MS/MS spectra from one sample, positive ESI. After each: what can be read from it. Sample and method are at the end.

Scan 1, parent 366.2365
strong (>30%): 70.0654 [C4H8N+] 86.0965 [C5H12N+] 366.2364 [C17H33N3NaO4+ precursor]
medium (5-30%): 72.0809 [C4H10N+] 84.0808 [C5H10N+] 110.0715 [C5H8N3+] 120.0807 [C8H10N+] 129.1021 [C6H13N2O+] 159.0919 [C10H11N2+] 310.1708
weak (<5%): 69.0702 [C5H9+] 116.0707 [C5H10NO2+] 130.0653 [C9H8N+] 136.0756 [C8H10NO+] 184.0739 217.1326 265.1075 301.0989
-> Best ion formula, uncertain: C17H33N3NaO4+. This ion alone may not settle the call. Eluted at 2.3 min.

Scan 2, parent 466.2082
strong (>30%): 120.0807 [C8H10N+]
medium (5-30%): 86.0964 [C5H12N+] 130.0650 [C9H8N+] 159.0916 [C10H11N2+] 188.0704 [C11H10NO2+] 205.0970 [C11H13N2O2+] 217.0971 [C12H13N2O2+] 245.0917 [C13H13N2O3+] 262.1181 [C13H16N3O3+] 302.1125 [C15H16N3O4+ (C9H12N2O lost)] 319.1394 [C15H19N4O4+ (C9H9NO lost)]
weak (<5%): 70.0653 72.0810 121.0841 175.0865 234.1235 [C12H16N3O2+] 285.0858 449.1814
-> Tentatively NC(=O)CC(NC(=O)C(N)Cc1ccccc1)C(=O)NC(Cc1c[nH]c2ccccc12)C(=O)O or a related isomer (C24H27N5O5, [M+H]+). Eluted at 2.3 min.
Candidates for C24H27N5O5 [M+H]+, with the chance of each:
  NC(=O)CC(NC(=O)C(N)Cc1ccccc1)C(=O)NC(Cc1c[nH]c2ccccc12)C(=O)O 0.61
  none of these 0.39

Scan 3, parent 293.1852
strong (>30%): 86.0965 [C5H12N+] 120.0807 [C8H10N+ (C8H15NO3 lost)] 180.1018 [C10H14NO2+ (C6H11NO lost)]
medium (5-30%): 69.0701 [C5H9+]
weak (<5%): 70.0654 [C4H8N+] 87.0996 163.0752 181.1053 293.1854 [C16H25N2O3+ precursor]
-> Tentatively COC(=O)C(Cc1ccccc1)NC(=O)C(N)CC(C)C or a related isomer (C16H24N2O3, [M+H]+). Eluted at 2.3 min.
Candidates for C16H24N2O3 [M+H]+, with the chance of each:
  COC(=O)C(Cc1ccccc1)NC(=O)C(N)CC(C)C 0.70
  none of these 0.30

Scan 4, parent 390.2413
strong (>30%): 70.0654 [C4H8N+] 86.0964 [C5H12N+] 199.1802 [C11H23N2O+ (C7H13NO3S lost)] 277.1541
medium (5-30%): 72.0810 [C4H10N+] 104.0527 [C4H10NS+] 120.0807 [C8H10N+] 147.0473 [C6H11O2S+] 164.0739 [C6H14NO2S+] 178.0895 [C7H16NO2S+] 180.1017 [C10H14NO2+] 183.1490 [C10H19N2O+] 185.1646 [C10H21N2O+] 211.1439 [C11H19N2O2+ (C7H17NO2S lost)] 227.1753 [C12H23N2O2+ (C6H13NO2S lost)] 278.1572 390.2388 [C18H36N3O4S+ precursor]
weak (<5%): 98.0600
-> Likely formula C18H35N3O4S ([M+H]+, ion C18H36N3O4S+). A better scan would help confirm this. Eluted at 2.4 min.

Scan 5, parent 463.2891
strong (>30%): 86.0964 [C5H12N+] 463.2889 [C24H39N4O5+ precursor]
medium (5-30%): 70.0654 [C4H8N+] 72.0810 [C4H10N+] 84.0808 [C5H10N+] 110.0714 [C5H8N3+] 120.0807 [C8H10N+] 129.1020 [C6H13N2O+] 136.0759 [C8H10NO+] 184.0728 [C9H12O4+•] 185.1283 [C9H17N2O2+] 202.0857 [C12H12NO2+] 219.1130 [C12H15N2O2+]
weak (<5%): 84.0445 [C4H6NO+] 104.1068 [C5H14NO+] 157.1336 [C8H17N2O+] 203.0893 219.1490 [C13H19N2O+]
-> Likely formula C24H38N4O5 ([M+H]+, ion C24H39N4O5+). Class: Polypeptides. A better scan would help confirm this. Eluted at 2.5 min.

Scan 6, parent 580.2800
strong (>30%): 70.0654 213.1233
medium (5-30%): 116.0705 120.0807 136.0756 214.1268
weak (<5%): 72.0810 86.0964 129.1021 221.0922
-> Low-mass fragments fit 136.0756 C8H10NO+, 120.0807 C8H10N+, 116.0705 C5H10NO2+, 70.0654 C4H8N+. Formula candidates: C35H38N3O5+ (91% of fragment height). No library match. Eluted at 2.2 min.

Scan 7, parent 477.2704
strong (>30%): 70.0654 [C4H8N+] 277.1541 [C15H21N2O3+]
medium (5-30%): 72.0810 [C4H10N+] 86.0964 [C5H12N+] 173.1284 [C8H17N2O2+] 180.1018 [C10H14NO2+] 278.1574
weak (<5%): 84.0808 [C5H10N+] 101.0709 110.0713 120.0807 [C8H10N+] 129.1022 201.1232
-> Best ion formula, uncertain: C24H37N4O6+. This spectrum alone may not be enough to confirm it. Eluted at 2.4 min.
Candidates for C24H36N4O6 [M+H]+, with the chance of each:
  CCC(C)C(NC(=O)C(N)C(C)O)C(=O)N1CCCC1C(=O)NC(Cc1ccccc1)C(=O)O (in silico) 0.07
  CC(C)CC(NC(=O)C(N)C(C)O)C(=O)N1CCCC1C(=O)NC(Cc1ccccc1)C(=O)O (in silico) 0.04
  none of these 0.89

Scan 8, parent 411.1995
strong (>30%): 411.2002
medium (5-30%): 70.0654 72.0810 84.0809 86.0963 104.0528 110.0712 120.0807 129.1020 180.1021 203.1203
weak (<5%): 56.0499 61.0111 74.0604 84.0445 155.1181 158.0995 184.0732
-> Low-mass fragments fit 155.1181 C8H15N2O+, 129.1020 C6H13N2O+, 120.0807 C8H10N+, 110.0712 C5H8N3+, 86.0963 C5H12N+, 84.0809 C5H10N+, 84.0445 C4H6NO+, 74.0604 C3H8NO+, 72.0810 C4H10N+, 70.0654 C4H8N+, 56.0499 C3H6N+. Formula: undetermined. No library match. Eluted at 2.5 min.

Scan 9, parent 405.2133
strong (>30%): 159.1128 [C7H15N2O2+] 202.0862 [C12H12NO2+] 219.1130 [C12H15N2O2+ (C8H14N2O3 lost)]
medium (5-30%): 72.0810 [C4H10N+] 159.0925 [C10H11N2+] 160.0757 [C10H10NO+] 203.0896
weak (<5%): 70.0654 86.0965 87.0553 114.0913 132.0808 187.1077 [C8H15N2O3+] 220.1163
-> Tentatively CCC(C)C(NC(=O)C(Cc1c[nH]c2ccccc12)NC(=O)C(N)CO)C(=O)O or a related isomer (C20H28N4O5, [M+H]+). Class: Carboxylic acids and derivatives. A better scan would help confirm this. Eluted at 2.3 min.
Candidates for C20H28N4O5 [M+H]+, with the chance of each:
  CCC(C)C(NC(=O)C(Cc1c[nH]c2ccccc12)NC(=O)C(N)CO)C(=O)O 0.11
  CC(C)CC(NC(=O)C(Cc1c[nH]c2ccccc12)NC(=O)C(N)CO)C(=O)O 0.08
  none of these 0.81

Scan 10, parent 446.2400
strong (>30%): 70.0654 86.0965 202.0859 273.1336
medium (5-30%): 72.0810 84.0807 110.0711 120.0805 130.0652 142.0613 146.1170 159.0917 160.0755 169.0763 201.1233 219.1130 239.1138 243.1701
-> Low-mass fragments fit 159.0917 C10H11N2+, 130.0652 C9H8N+, 120.0805 C8H10N+, 110.0711 C5H8N3+, 86.0965 C5H12N+, 84.0807 C5H10N+, 72.0810 C4H10N+, 70.0654 C4H8N+. Formula: undetermined. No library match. Eluted at 2.5 min.

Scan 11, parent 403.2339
strong (>30%): 86.0965 [C5H12N+] 146.1175 [C7H16NO2+] 185.1648 [C10H21N2O+] 202.0861 [C12H12NO2+] 213.1597 [C11H21N2O2+ (C10H10N2O2 lost)] 219.1129 [C12H15N2O2+ (C9H16N2O2 lost)]
medium (5-30%): 70.0654 [C4H8N+] 72.0810 [C4H10N+] 157.1336 [C8H17N2O+] 159.0916 [C10H11N2+] 160.0757 [C10H10NO+] 160.1333 [C8H18NO2+] 203.0898
weak (<5%): 84.0808 132.0807 185.1297 215.1392 [C10H19N2O3+ (C11H12N2O lost)] 245.1857 [C12H25N2O3+ (C9H6N2O lost)]
-> Best ion formula, uncertain: C21H31N4O4+. Eluted at 2.5 min.

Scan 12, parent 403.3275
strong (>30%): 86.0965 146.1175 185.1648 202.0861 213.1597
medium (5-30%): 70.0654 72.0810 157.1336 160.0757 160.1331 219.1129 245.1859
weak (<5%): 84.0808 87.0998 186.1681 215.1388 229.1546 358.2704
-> Low-mass fragments fit 160.1331 C8H18NO2+, 157.1336 C8H17N2O+, 146.1175 C7H16NO2+, 86.0965 C5H12N+, 72.0810 C4H10N+, 70.0654 C4H8N+. Formula: undetermined. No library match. Eluted at 2.5 min.

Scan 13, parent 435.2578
strong (>30%): 86.0964 [C5H12N+] 435.2578 [C22H35N4O5+ precursor]
medium (5-30%): 70.0654 [C4H8N+] 72.0809 [C4H10N+] 84.0808 [C5H10N+] 104.0527 110.0713 [C5H8N3+] 120.0805 [C8H10N+] 129.1017 [C6H13N2O+] 136.0754 [C8H10NO+] 164.0738 178.0894 184.0734 185.1647 [C10H21N2O+] 199.1804 [C11H23N2O+] 227.1752 [C12H23N2O2+] 265.1532 277.1562
-> Best ion formula, uncertain: C22H35N4O5+. A better scan would help confirm this. Eluted at 2.4 min.

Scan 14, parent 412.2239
strong (>30%): 412.2240 [C23H30N3O4+ precursor]
medium (5-30%): 70.0654 [C4H8N+] 243.1700 [C12H23N2O3+ (C11H7NO lost)]
weak (<5%): 72.0810 [C4H10N+] 84.0808 [C5H10N+] 86.0965 [C5H12N+] 110.0713 [C5H8N3+] 120.0808 [C8H10N+] 129.1021 [C6H13N2O+] 136.0753 143.1179 [C7H15N2O+] 146.1173 [C7H16NO2+] 155.0815 183.1489 299.1385 [C17H19N2O3+ (C6H11NO lost)]
-> Best ion formula, uncertain: C23H30N3O4+. A better scan would help confirm this. Eluted at 2.4 min.
Candidates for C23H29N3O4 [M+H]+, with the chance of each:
  Val-Phe-Phe, CC(C)C(N)C(=O)NC(Cc1ccccc1)C(=O)NC(Cc1ccccc1)C(=O)O 0.21
  none of these 0.79

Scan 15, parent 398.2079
strong (>30%): 70.0654 [C4H8N+] 398.2082 [C22H28N3O4+ precursor]
medium (5-30%): 72.0810 [C4H10N+] 84.0808 [C5H10N+] 86.0964 [C5H12N+] 120.0807 [C8H10N+] 129.1021 [C6H13N2O+] 243.1700 [C12H23N2O3+ (C10H5NO lost)]
weak (<5%): 73.0285 [C3H5O2+] 84.0445 [C4H6NO+] 88.0393 [C3H6NO2+] 89.0598 110.0713 [C5H8N3+] 116.0705 [C5H10NO2+] 133.0607 [C4H9N2O3+] 183.1484 [C10H19N2O+] 229.1546 [C11H21N2O3+ (C11H7NO lost)] 285.1228 [C16H17N2O3+ (C6H11NO lost)]
-> Best ion formula, uncertain: C22H28N3O4+. This ion alone may not settle the call. Eluted at 2.2 min.

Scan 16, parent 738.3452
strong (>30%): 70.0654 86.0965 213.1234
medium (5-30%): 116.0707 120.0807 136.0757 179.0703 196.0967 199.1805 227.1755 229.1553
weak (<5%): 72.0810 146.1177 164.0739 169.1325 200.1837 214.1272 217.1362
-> Low-mass fragments fit 136.0757 C8H10NO+, 120.0807 C8H10N+, 116.0707 C5H10NO2+, 86.0965 C5H12N+, 70.0654 C4H8N+. Formula: undetermined. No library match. Eluted at 2.3 min.

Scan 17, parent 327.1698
strong (>30%): 89.0597 120.0808 [C8H10N+] 133.0859 180.1018 [C10H14NO2+ (C9H9NO lost)]
medium (5-30%): 70.0654 [C4H8N+] 73.0286 [C3H5O2+] 84.0808 [C5H10N+] 86.0964 [C5H12N+] 87.0442 [C4H7O2+] 177.1117 184.0735 283.1750
weak (<5%): 69.0701 72.0810 84.0445 110.0712 121.0841 195.1223
-> Best ion formula, uncertain: C19H23N2O3+. Class: Carboxylic acids and derivatives. Eluted at 2.5 min.
Candidates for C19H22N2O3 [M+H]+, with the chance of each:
  COC(=O)C(Cc1ccccc1)NC(=O)C(N)Cc1ccccc1 0.21
  none of these 0.79

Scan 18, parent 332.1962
strong (>30%): 86.0964 [C5H12N+] 202.0861 [C12H12NO2+ (C6H14N2O lost)] 219.1128 [C12H15N2O2+ (C6H11NO lost)]
medium (5-30%): 141.1021 [C7H13N2O+ (C11H13NO2 lost)] 159.0916 [C10H11N2+ (C8H15NO3 lost)] 160.0755 [C10H10NO+ (C8H16N2O2 lost)] 203.0896 216.1020 [C13H14NO2+ (C5H12N2O lost)] 332.1962 [C18H26N3O3+ precursor]
weak (<5%): 72.0810 132.0807 [C9H10N+] 220.1162 233.1285 [C13H17N2O2+ (C5H9NO lost)]
-> Tentatively COC(=O)C(Cc1c[nH]c2ccccc12)NC(=O)C(N)CC(C)C or a related isomer (C18H25N3O3, [M+H]+). Eluted at 2.5 min.
Candidates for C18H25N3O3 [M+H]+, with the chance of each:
  COC(=O)C(Cc1c[nH]c2ccccc12)NC(=O)C(N)CC(C)C 0.60
  CCC(C)C(N)C(=O)NC(Cc1c[nH]c2ccccc12)C(=O)OC 0.18
  none of these 0.22

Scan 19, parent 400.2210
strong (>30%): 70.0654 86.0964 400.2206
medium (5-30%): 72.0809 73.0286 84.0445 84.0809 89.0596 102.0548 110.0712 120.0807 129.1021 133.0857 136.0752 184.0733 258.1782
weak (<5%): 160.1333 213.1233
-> Low-mass fragments fit 160.1333 C8H18NO2+, 133.0857 C6H13O3+, 129.1021 C6H13N2O+, 120.0807 C8H10N+, 110.0712 C5H8N3+, 102.0548 C4H8NO2+, 89.0596 C4H9O2+, 86.0964 C5H12N+, 84.0809 C5H10N+, 84.0445 C4H6NO+, 73.0286 C3H5O2+, 72.0809 C4H10N+, 70.0654 C4H8N+. Formula: undetermined. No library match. Eluted at 2.4 min.

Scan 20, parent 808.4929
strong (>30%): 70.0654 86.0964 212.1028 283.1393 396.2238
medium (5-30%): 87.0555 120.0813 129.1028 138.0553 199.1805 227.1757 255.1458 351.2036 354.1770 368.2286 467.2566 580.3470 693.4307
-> Low-mass fragments fit 138.0553 C7H8NO2+, 129.1028 C6H13N2O+, 120.0813 C8H10N+, 87.0555 C3H7N2O+, 86.0964 C5H12N+, 70.0654 C4H8N+. Formula: undetermined. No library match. Eluted at 2.2 min.

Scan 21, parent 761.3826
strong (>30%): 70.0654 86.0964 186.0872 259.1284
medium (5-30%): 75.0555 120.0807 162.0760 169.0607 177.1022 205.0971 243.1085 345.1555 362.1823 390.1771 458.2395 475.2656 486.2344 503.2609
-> Low-mass fragments fit 169.0607 C7H9N2O3+, 120.0807 C8H10N+, 86.0964 C5H12N+, 75.0555 C2H7N2O+, 70.0654 C4H8N+. Formula: undetermined. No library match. Eluted at 2.2 min.

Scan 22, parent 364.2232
strong (>30%): 70.0653 [C4H8N+] 84.0808 [C5H10N+] 86.0965 [C5H12N+] 120.0807 [C8H10N+] 144.0807 [C10H10N+] 157.1336 [C8H17N2O+] 180.1019 [C10H14NO2+ (C9H16N2O2 lost)]
medium (5-30%): 72.0809 [C4H10N+] 104.1067 [C5H14NO+] 129.1021 [C6H13N2O+] 143.1179 [C7H15N2O+] 156.0804 [C11H10N+] 170.0591 [C11H8NO+ (C8H22N2O3 lost)] 171.0917 [C11H11N2+ (C8H19NO4 lost)] 182.0598 [C12H8NO+ (C7H22N2O3 lost)] 185.1286 [C9H17N2O2+ (C10H13NO2 lost)] 194.1168 [C11H16NO2+ (C8H14N2O2 lost)] 347.1400
-> Likely formula C19H29N3O4 ([M+H]+, ion C19H30N3O4+). A better scan would help confirm this. Eluted at 2.4 min.
Candidates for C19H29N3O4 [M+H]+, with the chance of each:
  COC(=O)C(CC(C)C)NC(=O)C(Cc1ccccc1)NC(=O)C(C)N (in silico) 0.10
  none of these 0.90

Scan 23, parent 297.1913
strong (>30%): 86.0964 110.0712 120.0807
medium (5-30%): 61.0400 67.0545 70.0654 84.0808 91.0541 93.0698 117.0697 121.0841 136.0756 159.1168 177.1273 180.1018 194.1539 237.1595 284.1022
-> Formula candidates: C14H25N4O3+ (93% of fragment height). Top candidate: [M+H]+ of C14H24N4O3. If C14H25N4O3+: assigned ions: 237.1595 C13H21N2O2+, 194.1539 C12H20NO+, 180.1018 C10H14NO2+, 177.1273 C12H17O+, 159.1168 C12H15+, 136.0756 C8H10NO+, 120.0807 C8H10N+, 117.0697 C9H9+, 110.0712 C5H8N3+, 93.0698 C7H9+, 91.0541 C7H7+, 86.0964 C5H12N+, 84.0808 C5H10N+, 70.0654 C4H8N+, 67.0545 C5H7+. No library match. Eluted at 2.3 min.

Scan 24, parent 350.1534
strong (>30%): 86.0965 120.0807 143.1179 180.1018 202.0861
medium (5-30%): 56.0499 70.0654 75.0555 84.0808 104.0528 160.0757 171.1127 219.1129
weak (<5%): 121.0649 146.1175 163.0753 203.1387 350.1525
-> Low-mass fragments fit 171.1127 C8H15N2O2+, 143.1179 C7H15N2O+, 120.0807 C8H10N+, 86.0965 C5H12N+, 84.0808 C5H10N+, 75.0555 C2H7N2O+, 70.0654 C4H8N+, 56.0499 C3H6N+. Formula candidates: C17H24N3O3S+ (100% of fragment height). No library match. Eluted at 2.4 min.

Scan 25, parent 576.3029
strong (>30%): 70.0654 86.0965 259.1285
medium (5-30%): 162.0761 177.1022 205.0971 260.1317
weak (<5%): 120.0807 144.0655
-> Low-mass fragments fit 86.0965 C5H12N+, 70.0654 C4H8N+. Formula: undetermined. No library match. Eluted at 2.3 min.

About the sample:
Source given for the study: environmental samples
MS platform: Q Exactive
Preparation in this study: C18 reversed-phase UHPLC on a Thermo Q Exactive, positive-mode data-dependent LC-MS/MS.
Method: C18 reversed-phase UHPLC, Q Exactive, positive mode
Data set: EMP 500 Metabolomics
Keywords: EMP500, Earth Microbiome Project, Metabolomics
